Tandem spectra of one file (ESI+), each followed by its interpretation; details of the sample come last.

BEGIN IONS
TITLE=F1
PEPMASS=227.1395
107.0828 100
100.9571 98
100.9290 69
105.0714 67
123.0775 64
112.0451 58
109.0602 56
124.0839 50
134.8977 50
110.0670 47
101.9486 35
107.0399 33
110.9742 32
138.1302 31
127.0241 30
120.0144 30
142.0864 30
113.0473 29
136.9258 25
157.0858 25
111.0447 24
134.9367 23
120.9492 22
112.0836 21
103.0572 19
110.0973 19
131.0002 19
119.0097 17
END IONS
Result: Low-mass fragments fit 157.0858 C8H13O3+, 142.0864 C7H12NO2+. No formula scored well. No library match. Retention 3.5 min.

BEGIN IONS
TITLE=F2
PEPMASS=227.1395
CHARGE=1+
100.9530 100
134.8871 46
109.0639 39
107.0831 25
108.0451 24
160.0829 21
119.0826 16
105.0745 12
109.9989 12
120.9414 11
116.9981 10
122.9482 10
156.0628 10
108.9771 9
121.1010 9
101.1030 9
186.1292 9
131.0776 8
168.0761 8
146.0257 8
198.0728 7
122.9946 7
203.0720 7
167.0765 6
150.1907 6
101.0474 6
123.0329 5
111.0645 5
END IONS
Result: Low-mass fragments fit 121.1010 C9H13+. No formula scored well. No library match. Retention 4.7 min.

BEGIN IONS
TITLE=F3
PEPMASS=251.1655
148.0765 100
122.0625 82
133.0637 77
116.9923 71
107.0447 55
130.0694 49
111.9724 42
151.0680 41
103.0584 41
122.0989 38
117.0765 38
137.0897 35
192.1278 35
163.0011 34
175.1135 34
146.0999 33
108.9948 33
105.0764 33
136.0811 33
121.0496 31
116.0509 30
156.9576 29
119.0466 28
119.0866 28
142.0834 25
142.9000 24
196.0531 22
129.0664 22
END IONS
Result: No formula scored well. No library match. Retention 5.2 min.

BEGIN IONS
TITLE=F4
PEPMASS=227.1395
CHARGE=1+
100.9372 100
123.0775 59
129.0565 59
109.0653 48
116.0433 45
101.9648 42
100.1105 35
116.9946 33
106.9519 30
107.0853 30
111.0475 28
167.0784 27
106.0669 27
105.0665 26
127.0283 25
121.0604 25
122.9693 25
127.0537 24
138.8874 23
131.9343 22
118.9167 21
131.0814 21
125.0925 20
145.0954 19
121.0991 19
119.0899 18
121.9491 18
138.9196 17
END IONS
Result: Low-mass fragments fit 131.0814 C5H11N2O2+, 109.0653 C7H9O+, 107.0853 C8H11+. No formula scored well. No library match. Retention 4.0 min.

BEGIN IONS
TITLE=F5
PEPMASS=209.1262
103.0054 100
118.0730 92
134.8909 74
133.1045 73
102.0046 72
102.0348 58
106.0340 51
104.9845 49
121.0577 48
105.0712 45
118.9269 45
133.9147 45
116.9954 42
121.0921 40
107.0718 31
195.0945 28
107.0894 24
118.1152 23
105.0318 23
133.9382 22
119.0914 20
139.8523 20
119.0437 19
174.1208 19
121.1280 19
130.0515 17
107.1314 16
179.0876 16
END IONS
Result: No formula scored well. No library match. Retention 1.2 min.

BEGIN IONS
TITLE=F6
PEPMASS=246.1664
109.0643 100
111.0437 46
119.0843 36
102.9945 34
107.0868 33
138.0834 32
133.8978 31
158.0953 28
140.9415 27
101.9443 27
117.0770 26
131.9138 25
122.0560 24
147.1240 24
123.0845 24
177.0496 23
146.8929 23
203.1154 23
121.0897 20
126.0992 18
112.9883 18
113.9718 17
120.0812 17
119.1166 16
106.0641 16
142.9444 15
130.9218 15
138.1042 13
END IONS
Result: Low-mass fragments fit 147.1240 C5H15N4O+. No formula scored well. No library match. Retention 4.3 min.

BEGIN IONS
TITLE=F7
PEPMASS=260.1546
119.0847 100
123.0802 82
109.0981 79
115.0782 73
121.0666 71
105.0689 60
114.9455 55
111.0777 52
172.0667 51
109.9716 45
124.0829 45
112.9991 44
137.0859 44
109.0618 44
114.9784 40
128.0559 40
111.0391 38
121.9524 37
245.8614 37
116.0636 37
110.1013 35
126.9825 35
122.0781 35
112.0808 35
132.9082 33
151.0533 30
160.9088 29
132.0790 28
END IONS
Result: No formula scored well. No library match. Retention 3.6 min.

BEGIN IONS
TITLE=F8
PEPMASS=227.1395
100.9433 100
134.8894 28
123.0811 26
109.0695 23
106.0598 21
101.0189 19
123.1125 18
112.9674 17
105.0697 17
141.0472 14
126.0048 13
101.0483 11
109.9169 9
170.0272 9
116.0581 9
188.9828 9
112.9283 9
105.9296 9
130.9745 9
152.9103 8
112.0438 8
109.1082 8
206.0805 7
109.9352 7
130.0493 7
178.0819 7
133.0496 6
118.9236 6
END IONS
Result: Low-mass fragments fit 130.0493 C5H8NO3+, 105.0697 C8H9+. No formula scored well. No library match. Retention 0.6 min.

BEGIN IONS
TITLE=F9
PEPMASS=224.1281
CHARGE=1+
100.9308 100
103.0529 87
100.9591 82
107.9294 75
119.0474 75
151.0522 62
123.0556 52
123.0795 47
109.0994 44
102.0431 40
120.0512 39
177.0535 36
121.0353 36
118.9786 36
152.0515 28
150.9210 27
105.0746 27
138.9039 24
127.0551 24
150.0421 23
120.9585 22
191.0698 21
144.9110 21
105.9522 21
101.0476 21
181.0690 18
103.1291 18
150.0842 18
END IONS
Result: Ion formula probably C12H18NO3+. Much of the strong signal is not assigned to this ion. Retention 0.1 min.

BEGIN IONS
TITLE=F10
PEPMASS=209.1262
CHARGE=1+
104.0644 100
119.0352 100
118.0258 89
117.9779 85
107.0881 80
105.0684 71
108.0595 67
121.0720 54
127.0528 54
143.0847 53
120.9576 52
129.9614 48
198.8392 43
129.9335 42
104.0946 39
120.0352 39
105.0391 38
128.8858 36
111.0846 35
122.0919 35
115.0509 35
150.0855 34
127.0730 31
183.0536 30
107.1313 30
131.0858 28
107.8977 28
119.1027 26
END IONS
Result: Possibly a dimer of the ion at 105.0684. No formula scored well. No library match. Retention 5.3 min.

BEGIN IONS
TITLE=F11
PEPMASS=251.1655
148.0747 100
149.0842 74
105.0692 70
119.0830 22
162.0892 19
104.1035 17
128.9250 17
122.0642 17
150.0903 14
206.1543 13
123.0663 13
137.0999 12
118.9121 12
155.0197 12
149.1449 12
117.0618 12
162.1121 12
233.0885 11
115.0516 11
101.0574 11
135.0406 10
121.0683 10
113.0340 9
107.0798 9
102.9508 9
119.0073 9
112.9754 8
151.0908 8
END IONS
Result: No formula scored well. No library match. Retention 5.1 min.

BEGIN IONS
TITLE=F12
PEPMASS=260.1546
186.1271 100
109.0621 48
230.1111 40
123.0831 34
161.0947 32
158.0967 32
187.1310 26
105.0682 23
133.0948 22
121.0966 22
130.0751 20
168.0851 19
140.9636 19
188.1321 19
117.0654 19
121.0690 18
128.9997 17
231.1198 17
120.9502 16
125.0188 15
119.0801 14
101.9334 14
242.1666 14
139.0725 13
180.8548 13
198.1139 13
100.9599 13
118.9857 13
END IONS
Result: No formula scored well. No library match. Retention 4.0 min.

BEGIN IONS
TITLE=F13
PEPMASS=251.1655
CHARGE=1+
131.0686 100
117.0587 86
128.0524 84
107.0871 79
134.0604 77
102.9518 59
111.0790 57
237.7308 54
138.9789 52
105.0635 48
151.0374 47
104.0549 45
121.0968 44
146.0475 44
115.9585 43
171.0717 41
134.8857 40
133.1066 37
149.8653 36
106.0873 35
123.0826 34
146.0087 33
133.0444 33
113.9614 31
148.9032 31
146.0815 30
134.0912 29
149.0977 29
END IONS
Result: No formula scored well. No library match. Retention 4.2 min.

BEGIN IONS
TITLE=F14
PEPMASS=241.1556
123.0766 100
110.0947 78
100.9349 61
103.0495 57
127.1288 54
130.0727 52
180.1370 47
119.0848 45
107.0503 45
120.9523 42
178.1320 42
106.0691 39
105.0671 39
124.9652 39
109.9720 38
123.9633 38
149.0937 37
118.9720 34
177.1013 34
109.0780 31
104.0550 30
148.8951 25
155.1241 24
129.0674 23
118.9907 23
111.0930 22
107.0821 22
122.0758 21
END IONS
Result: Ion formula probably C12H21N2O3+. This scan alone may not settle the call. Much of the strong signal is not assigned to this ion. Retention 3.3 min.

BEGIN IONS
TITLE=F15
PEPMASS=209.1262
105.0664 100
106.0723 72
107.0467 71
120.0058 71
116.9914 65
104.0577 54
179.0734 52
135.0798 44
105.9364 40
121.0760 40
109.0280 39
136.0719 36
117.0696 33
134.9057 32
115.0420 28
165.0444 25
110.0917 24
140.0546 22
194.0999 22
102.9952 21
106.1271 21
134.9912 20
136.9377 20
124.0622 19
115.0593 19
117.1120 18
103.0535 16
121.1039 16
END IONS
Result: Possibly a dimer of the ion at 105.0664. Low-mass fragments fit 109.0280 C6H5O2+, 105.0664 C3H9N2O2+. No formula scored well. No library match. Retention 4.6 min.

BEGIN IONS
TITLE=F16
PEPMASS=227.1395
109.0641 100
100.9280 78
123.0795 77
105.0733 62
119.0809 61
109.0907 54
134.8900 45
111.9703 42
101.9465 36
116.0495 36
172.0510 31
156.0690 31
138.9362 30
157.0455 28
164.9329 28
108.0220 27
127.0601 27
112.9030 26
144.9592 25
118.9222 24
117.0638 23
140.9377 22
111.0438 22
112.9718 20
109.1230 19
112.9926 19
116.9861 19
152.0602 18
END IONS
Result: Low-mass fragments fit 119.0809 C4H11N2O2+, 111.0438 C6H7O2+. No formula scored well. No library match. Retention 5.3 min.

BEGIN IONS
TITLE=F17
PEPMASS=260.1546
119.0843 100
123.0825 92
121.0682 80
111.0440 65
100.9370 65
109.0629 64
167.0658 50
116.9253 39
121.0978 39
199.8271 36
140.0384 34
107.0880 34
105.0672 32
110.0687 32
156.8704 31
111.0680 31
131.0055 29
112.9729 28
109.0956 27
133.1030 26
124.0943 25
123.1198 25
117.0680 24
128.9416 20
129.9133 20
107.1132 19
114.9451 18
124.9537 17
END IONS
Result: No formula scored well. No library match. Retention 1.3 min.

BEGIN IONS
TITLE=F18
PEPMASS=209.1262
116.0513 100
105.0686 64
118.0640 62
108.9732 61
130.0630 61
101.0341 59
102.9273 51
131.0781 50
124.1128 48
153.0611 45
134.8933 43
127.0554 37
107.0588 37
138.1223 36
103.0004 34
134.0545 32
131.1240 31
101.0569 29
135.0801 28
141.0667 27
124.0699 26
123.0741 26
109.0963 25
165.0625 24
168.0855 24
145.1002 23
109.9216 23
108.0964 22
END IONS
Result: Possibly a dimer of the ion at 105.0686. Mass differences fit C6H6 to 131.0781, C3H9NO2 to 118.0640. Low-mass fragments fit 135.0801 C9H11O+, 101.0341 C3H5N2O2+. No formula scored well. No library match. Retention 3.5 min.

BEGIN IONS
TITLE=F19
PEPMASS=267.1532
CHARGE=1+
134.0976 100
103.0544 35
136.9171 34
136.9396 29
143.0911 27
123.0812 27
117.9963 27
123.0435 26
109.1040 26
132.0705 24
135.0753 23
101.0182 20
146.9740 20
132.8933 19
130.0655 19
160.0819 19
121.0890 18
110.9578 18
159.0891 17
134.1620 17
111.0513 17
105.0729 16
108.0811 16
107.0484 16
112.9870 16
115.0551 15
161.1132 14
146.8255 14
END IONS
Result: Low-mass fragments fit 108.0811 C7H10N+, 103.0544 C8H7+. No formula scored well. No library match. Retention 5.2 min.

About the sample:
Mass spectrometer: 6530 QTOF/MS
Run type: blank
Data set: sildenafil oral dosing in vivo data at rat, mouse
